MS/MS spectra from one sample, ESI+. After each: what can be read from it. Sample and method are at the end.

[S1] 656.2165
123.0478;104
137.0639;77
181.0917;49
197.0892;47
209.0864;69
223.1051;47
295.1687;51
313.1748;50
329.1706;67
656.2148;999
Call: Ranked ion formulas (unconfirmed): C31H39NNaO11S+ (score 0.11, explains 100%). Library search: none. Eluted at 11.4 min.

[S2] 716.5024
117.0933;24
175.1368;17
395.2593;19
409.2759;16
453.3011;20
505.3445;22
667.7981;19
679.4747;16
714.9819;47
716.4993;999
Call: Low-mass fragments fit 117.0933 C6H13O2+. No formula scored well. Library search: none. Eluted at 10.6 min.

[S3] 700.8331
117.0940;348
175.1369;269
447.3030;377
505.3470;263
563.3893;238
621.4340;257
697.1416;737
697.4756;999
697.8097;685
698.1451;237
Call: No formula scored well. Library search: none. Eluted at 10.0 min.

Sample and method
Organism: Mus musculus
MS platform: maXis
Preparation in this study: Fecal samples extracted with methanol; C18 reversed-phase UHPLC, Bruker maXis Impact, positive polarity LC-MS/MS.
Run details: extract: methanol; material: feces; method: C18 RP-UHPLC, positive mode, maXis Impact
Title: SEED Mouse Fecal
